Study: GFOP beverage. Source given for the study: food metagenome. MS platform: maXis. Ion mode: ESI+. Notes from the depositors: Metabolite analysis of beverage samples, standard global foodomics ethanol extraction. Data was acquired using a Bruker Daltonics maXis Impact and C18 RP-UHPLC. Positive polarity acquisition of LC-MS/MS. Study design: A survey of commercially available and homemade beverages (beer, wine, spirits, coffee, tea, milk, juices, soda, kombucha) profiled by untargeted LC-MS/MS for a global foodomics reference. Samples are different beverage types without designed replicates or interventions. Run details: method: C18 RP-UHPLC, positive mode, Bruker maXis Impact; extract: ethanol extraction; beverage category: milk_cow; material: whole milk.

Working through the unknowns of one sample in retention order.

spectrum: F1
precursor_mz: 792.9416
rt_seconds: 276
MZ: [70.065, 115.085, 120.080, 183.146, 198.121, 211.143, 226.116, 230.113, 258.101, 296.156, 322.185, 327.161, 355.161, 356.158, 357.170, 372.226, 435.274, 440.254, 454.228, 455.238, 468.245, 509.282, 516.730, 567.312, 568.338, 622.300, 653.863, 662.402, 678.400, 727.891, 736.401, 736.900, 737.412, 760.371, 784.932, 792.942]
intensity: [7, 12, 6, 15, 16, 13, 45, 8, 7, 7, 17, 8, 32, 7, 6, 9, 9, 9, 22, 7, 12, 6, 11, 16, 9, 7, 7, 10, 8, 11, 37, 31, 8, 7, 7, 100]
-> Small ions: 120.080 C8H10N+, 115.085 C5H11N2O+, 70.065 C4H8N+.

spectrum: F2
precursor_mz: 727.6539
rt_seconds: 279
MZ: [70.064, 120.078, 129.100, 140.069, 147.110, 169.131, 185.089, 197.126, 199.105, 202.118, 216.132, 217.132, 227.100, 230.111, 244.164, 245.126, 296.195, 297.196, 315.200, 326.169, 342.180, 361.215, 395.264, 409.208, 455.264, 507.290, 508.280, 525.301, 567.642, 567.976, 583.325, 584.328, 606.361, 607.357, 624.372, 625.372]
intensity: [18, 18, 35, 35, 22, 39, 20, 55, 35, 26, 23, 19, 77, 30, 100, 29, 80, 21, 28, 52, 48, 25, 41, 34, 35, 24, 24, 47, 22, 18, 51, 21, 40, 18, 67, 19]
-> Small ions: 70.064 C4H8N+. Commonly read as 70.064 (proline immonium), though other structures fit.

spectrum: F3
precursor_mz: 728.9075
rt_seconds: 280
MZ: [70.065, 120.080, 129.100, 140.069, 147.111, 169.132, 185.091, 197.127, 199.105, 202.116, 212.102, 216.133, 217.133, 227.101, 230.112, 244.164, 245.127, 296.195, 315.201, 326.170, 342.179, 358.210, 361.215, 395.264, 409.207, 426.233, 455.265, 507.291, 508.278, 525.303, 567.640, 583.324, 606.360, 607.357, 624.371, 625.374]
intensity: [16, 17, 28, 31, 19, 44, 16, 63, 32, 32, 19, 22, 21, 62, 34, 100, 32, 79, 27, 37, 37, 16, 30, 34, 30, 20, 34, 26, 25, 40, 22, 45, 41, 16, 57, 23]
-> Small ions: 147.111 C6H15N2O2+, 120.080 C8H10N+, 70.065 C4H8N+. Commonly read as 120.080 (phenylalanine immonium), 70.065 (proline immonium), though other structures fit.
